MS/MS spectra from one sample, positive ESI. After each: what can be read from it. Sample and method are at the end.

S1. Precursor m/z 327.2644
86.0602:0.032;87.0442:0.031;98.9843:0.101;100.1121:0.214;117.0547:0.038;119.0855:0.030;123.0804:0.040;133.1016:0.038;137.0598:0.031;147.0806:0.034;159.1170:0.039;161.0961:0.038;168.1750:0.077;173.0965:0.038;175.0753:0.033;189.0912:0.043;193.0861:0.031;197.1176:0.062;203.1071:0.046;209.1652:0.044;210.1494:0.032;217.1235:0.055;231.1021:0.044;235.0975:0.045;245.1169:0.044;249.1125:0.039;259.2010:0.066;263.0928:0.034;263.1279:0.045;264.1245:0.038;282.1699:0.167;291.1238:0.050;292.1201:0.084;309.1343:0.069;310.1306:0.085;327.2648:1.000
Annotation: Ion formula probably C18H35N2O3+. Retention time: 4.6 min.

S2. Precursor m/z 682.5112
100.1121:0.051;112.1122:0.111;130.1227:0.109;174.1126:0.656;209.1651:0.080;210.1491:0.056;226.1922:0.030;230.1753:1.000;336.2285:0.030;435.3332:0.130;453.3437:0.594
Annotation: By mass alone: 174.1126 C8H16NO3+, 130.1227 C7H16NO+, 112.1122 C7H14N+, 100.1121 C6H14N+. No confident formula. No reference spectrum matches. Retention time: 4.7 min.

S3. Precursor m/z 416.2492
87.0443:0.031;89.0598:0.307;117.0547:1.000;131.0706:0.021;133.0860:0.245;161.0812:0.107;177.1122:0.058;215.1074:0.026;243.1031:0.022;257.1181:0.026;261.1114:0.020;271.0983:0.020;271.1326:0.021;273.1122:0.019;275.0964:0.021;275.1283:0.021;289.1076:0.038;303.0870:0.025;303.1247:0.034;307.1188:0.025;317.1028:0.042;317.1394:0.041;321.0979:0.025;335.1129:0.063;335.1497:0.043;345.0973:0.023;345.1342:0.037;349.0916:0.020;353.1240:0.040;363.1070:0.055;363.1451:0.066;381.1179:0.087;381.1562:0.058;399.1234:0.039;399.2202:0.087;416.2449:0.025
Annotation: Tentatively COC(=O)COCCOCCOCCOCCOCCOCCOCCO or a related isomer (C17H34O10, [M+NH4]+). Class: Carboxylic acids and derivatives. (p = 0.52). Retention time: 4.4 min.
Annotated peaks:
  416.2449: C17H38NO10+ (precursor)
  177.1122: C8H17O4+
  161.0812: C7H13O4+
  133.0860: C6H13O3+
  117.0547: C5H9O3+
  89.0598: C4H9O2+
Possible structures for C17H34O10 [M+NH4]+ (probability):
  COC(=O)COCCOCCOCCOCCOCCOCCOCCO (0.38)
  not listed (0.62)

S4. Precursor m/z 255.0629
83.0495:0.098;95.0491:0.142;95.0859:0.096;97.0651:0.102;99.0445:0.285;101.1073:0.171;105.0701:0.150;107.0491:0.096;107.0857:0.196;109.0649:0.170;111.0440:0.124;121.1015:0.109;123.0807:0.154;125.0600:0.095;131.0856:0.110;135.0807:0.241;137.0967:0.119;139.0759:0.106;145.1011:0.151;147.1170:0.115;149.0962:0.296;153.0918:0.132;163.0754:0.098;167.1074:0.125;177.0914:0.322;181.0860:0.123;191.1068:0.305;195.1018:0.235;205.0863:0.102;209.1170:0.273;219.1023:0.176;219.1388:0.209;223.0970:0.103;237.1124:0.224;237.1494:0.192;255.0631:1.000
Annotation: By mass alone: 135.0807 C9H11O+, 131.0856 C10H11+, 125.0600 C7H9O2+, 111.0440 C6H7O2+, 109.0649 C7H9O+, 107.0491 C7H7O+, 105.0701 C8H9+, 101.1073 C5H13N2+, 99.0445 C5H7O2+, 97.0651 C6H9O+, 95.0859 C7H11+, 95.0491 C6H7O+, 83.0495 C5H7O+. No confident formula. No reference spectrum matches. Retention time: 4.8 min.

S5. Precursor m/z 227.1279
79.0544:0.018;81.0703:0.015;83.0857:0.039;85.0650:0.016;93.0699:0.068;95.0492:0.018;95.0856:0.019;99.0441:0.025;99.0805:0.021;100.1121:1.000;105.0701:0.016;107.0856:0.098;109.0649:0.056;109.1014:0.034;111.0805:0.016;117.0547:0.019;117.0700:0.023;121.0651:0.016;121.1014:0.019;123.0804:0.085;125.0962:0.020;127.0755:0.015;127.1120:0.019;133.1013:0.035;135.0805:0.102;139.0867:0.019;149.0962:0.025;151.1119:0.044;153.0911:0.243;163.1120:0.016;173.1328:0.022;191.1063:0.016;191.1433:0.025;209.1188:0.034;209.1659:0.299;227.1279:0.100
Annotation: Ion C12H19O4+, likely [M+H]+ of C12H18O4; structure open. Some main peaks are unassigned, so the spectrum may be mixed. Retention time: 4.6 min.

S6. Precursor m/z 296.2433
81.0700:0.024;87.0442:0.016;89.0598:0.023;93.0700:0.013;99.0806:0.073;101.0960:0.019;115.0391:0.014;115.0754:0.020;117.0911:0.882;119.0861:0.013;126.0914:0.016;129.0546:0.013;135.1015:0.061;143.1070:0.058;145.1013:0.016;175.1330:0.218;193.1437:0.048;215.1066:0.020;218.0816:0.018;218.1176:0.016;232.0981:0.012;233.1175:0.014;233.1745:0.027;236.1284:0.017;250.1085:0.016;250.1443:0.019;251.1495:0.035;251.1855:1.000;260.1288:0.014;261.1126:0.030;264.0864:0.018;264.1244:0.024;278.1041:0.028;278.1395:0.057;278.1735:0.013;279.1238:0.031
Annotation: [M+NH4]+ of C14H30O5; best candidate, uncertain: CCOCC(C)OCC(C)OCC(C)OCC(C)O. Class: Organooxygen compounds. (p = 0.61). Retention time: 4.6 min.
Annotated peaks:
  251.1855: C12H27O5+ (C2H7N lost)
  193.1437: C9H21O4+
  143.1070: C8H15O2+
  135.1015: C6H15O3+
  117.0911: C6H13O2+
  99.0806: C6H11O+
Possible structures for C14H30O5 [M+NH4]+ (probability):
  CCOCC(C)OCC(C)OCC(C)OCC(C)O (0.61)
  2-[2-[2-(2-ethoxypropoxy)propoxy]propoxy]propan-1-ol, CCOC(C)COC(C)COC(C)COC(C)CO (0.06)
  not listed (0.33)

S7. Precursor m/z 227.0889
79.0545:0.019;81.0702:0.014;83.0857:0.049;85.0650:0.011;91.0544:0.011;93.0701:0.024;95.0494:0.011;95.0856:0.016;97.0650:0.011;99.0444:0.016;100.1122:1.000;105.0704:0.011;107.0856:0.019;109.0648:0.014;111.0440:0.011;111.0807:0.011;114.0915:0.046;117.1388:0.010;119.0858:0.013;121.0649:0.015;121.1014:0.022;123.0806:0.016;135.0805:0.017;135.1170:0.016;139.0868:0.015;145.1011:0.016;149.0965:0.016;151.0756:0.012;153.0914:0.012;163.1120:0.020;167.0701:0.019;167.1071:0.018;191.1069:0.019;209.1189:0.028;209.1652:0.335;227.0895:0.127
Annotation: Ion formula C9H16NaO5+; adduct and structure open. Another ion of the same compound would help confirm this. Some main peaks are unassigned, so the spectrum may be mixed. Retention time: 4.4 min.

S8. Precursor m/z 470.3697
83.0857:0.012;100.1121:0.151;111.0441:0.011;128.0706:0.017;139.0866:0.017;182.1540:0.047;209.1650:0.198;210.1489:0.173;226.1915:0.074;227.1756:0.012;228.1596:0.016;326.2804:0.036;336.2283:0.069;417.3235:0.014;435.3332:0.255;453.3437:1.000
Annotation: [M+NH4]+ of C24H44N4O4; best candidate, uncertain: O=C1CCCCC(=O)NCCCCCCNC(=O)CCCCC(=O)NCCCCCCN1. Class: Lactams. (p = 0.68). Retention time: 4.7 min.
Annotated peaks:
  453.3437: C24H45N4O4+ (NH3 lost)
  435.3332: C24H43N4O3+ (H2O + NH3 lost)
  226.1915: C12H24N3O+
  210.1489: C12H20NO2+
  209.1650: C12H21N2O+
  182.1540: C11H20NO+
  100.1121: C6H14N+
Possible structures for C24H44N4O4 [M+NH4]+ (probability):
  O=C1CCCCC(=O)NCCCCCCNC(=O)CCCCC(=O)NCCCCCCN1 (0.68)
  not listed (0.32)

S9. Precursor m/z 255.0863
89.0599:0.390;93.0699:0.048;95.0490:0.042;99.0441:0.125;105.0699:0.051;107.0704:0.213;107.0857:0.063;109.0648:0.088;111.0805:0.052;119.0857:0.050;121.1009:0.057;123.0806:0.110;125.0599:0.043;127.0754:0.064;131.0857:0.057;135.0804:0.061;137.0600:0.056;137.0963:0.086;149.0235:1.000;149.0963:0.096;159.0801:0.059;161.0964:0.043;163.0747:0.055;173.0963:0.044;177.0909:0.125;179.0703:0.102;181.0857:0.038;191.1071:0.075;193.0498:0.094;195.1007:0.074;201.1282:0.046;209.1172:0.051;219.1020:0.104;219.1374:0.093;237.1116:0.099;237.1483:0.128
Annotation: [M+H]+ of C12H14O6; best candidate, uncertain: 2-[2-(2-hydroxyethoxy)ethoxycarbonyl]benzoic acid, O=C(O)c1ccccc1C(=O)OCCOCCO. (p = 0.51). Retention time: 4.5 min.
Annotated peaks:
  193.0498: C10H9O4+ (C2H6O2 lost)
  179.0703: C10H11O3+ (C2H4O3 lost)
  177.0909: C11H13O2+ (CH2O4 lost)
  163.0747: C10H11O2+ (C2H4O4 lost)
  159.0801: C11H11O+ (CH4O5 lost)
  149.0963: C10H13O+
  149.0235: C8H5O3+
  137.0963: C9H13O+
  137.0600: C8H9O2+
  135.0804: C9H11O+
  131.0857: C10H11+
  127.0754: C7H11O2+
  125.0599: C7H9O2+
  123.0806: C8H11O+
  121.1009: C9H13+
  119.0857: C9H11+
  111.0805: C7H11O+
  109.0648: C7H9O+
  107.0857: C8H11+
  107.0704: C4H11O3+
  105.0699: C8H9+
  99.0441: C5H7O2+
  95.0490: C6H7O+
  93.0699: C7H9+
  89.0599: C4H9O2+
Possible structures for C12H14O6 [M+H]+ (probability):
  2-[2-(2-hydroxyethoxy)ethoxycarbonyl]benzoic acid, O=C(O)c1ccccc1C(=O)OCCOCCO (0.51)
  bis(2-hydroxyethyl) benzene-1,2-dicarboxylate, O=C(OCCO)c1ccccc1C(=O)OCCO (0.05)
  not listed (0.44)

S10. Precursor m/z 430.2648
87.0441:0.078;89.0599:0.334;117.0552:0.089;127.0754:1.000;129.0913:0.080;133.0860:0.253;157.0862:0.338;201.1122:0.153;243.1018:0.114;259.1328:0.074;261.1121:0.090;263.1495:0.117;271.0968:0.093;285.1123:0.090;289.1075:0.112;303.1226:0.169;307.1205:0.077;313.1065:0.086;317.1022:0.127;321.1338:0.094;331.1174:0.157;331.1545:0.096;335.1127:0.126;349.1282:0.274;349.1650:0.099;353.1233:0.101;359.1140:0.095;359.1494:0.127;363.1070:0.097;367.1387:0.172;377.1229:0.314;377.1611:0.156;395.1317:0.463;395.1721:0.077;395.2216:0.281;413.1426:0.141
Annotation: Ion formula C18H40NO10+; adduct and structure open. This scan alone may not settle the call. Some main peaks are unassigned, so the spectrum may be mixed. Retention time: 4.6 min.

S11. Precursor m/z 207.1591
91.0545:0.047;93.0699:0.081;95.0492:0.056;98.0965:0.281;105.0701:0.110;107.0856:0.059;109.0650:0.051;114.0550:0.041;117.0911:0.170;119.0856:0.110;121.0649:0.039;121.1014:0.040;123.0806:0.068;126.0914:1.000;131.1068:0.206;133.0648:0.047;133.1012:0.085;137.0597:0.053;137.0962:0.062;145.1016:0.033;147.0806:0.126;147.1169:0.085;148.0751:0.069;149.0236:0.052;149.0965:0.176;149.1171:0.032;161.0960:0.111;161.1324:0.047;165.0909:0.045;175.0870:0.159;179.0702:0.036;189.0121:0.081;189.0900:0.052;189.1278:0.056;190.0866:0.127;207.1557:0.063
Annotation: Ion formula probably C10H23O4+. This scan alone may not settle the call. Some main peaks are unassigned, so the spectrum may be mixed. Retention time: 4.5 min.

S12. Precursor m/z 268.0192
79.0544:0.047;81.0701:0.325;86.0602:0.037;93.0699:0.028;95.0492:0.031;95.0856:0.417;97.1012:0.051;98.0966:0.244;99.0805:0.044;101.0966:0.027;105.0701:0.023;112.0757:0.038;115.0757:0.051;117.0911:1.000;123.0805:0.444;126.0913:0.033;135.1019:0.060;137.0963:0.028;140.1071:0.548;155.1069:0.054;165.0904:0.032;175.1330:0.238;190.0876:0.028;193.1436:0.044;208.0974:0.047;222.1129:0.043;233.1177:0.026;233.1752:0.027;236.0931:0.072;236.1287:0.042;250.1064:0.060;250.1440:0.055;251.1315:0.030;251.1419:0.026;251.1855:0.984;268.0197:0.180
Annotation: No confident formula. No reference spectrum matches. Retention time: 4.7 min.

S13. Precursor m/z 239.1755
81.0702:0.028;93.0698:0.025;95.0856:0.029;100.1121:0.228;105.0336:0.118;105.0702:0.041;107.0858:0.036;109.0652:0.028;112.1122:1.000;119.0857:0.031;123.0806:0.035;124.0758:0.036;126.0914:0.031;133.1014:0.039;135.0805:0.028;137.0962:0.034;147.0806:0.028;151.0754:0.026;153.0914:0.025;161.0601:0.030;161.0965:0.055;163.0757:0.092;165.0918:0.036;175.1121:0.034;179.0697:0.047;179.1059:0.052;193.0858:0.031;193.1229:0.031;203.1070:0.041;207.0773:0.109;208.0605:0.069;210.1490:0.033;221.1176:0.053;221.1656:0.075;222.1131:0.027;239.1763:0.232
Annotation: Ion C13H23N2O2+, likely [M+H]+ of C13H22N2O2; structure open. (p = 0.82). Retention time: 4.4 min.
Annotated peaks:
  239.1763: C13H23N2O2+ (precursor)
  221.1656: C13H21N2O+ (H2O lost)
  179.1059: C11H15O2+ (C2H8N2 lost)
  161.0965: C11H13O+ (C2H10N2O lost)
  112.1122: C7H14N+
  105.0702: C8H9+
  105.0336: C7H5O+
  100.1121: C6H14N+

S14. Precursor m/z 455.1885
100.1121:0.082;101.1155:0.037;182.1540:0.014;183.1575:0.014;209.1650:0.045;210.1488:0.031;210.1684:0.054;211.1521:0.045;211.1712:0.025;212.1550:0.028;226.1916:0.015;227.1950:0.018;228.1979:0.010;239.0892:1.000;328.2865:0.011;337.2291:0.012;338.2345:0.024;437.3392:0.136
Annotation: Likely Lactone G (AA-DEG), O=C1CCCCC(=O)OCCOCCO1 (C10H16O5, [2M+Na]+). Another ion of the same compound would help confirm this. (p = 0.80). Retention time: 4.7 min.
Annotated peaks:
  239.0892: C10H16NaO5+

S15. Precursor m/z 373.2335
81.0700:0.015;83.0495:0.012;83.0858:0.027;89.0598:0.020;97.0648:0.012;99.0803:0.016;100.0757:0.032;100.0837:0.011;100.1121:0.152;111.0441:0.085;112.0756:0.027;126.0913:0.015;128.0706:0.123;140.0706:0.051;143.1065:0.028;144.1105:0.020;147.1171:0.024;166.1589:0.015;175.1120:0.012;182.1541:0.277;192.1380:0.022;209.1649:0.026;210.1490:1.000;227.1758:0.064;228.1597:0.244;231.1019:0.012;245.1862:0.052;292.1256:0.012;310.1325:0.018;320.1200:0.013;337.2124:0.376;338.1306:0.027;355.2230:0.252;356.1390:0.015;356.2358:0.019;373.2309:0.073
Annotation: Tentatively O=C(O)CCCCC(=O)NCCCCCCNC(=O)CCCCC(=O)O or a related isomer (C18H32N2O6, [M+H]+). (p = 0.51). Retention time: 4.6 min.
Annotated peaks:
  373.2309: C18H33N2O6+ (precursor)
  355.2230: C18H31N2O5+ (H2O lost)
  337.2124: C18H29N2O4+ (2 H2O lost)
  245.1862: C12H25N2O3+
  228.1597: C12H22NO3+
  227.1758: C12H23N2O2+
  210.1490: C12H20NO2+
  182.1541: C11H20NO+
  140.0706: C7H10NO2+
  128.0706: C6H10NO2+
  111.0441: C6H7O2+
  100.1121: C6H14N+
Possible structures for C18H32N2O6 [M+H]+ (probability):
  O=C(O)CCCCC(=O)NCCCCCCNC(=O)CCCCC(=O)O (0.25)
  not listed (0.75)

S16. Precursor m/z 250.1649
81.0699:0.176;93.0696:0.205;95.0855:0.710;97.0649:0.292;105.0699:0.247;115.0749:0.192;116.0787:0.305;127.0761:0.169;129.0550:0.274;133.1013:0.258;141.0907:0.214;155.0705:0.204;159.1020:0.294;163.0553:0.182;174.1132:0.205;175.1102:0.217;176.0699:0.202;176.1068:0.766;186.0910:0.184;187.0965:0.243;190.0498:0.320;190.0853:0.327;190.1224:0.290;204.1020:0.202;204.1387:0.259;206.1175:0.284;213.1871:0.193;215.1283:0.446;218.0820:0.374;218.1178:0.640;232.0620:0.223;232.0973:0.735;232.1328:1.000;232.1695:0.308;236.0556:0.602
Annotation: Ion formula probably C11H24NO5+. Another ion of the same compound would help confirm this. Retention time: 4.4 min.

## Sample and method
Source given for the study: environmental samples
Acquired on: Q Exactive
This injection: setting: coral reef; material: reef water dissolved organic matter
Study: Moorea2021 Diel PearlJam Recharge
